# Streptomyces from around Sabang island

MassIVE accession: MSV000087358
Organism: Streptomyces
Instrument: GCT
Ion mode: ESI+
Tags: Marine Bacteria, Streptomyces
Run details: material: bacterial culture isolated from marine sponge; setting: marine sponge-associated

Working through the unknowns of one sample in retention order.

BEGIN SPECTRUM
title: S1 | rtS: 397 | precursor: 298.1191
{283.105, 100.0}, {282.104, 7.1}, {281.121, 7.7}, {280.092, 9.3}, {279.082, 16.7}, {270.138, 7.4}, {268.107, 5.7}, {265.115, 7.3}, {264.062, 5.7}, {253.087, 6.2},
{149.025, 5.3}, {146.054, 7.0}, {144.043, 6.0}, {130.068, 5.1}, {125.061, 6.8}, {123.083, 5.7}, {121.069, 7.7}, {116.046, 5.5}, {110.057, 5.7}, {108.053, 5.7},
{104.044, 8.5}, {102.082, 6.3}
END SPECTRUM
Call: Ion formula probably C16H16N3O3+. Another ion of the same compound would help confirm this.

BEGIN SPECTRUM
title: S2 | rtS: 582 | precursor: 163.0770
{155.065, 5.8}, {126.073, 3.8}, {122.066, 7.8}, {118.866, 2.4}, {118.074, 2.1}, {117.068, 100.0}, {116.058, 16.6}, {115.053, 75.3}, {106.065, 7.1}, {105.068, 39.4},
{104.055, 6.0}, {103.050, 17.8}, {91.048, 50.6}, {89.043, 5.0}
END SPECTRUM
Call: Ion formula probably C10H11O2+. Another ion of the same compound would help confirm this. Some main peaks are unassigned, so the spectrum may be mixed.

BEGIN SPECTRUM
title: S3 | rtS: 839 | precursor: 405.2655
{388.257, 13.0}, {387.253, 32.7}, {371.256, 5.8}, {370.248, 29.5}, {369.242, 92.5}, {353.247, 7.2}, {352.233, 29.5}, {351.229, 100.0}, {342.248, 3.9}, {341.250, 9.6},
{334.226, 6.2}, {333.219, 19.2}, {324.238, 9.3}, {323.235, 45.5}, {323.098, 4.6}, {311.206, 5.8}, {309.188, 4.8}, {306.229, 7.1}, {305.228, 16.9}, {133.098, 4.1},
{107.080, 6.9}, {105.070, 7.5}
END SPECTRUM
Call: Ion formula probably C24H37O5+. Another ion of the same compound would help confirm this.

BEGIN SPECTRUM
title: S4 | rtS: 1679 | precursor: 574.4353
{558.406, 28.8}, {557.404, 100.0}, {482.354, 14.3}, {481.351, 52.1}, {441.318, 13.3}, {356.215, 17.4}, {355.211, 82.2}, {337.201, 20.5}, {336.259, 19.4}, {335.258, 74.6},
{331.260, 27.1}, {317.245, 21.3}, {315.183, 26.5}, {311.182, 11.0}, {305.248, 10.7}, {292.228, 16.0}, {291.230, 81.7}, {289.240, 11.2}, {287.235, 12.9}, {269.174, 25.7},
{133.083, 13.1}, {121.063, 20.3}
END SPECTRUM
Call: Ion formula probably C31H60NO8+.
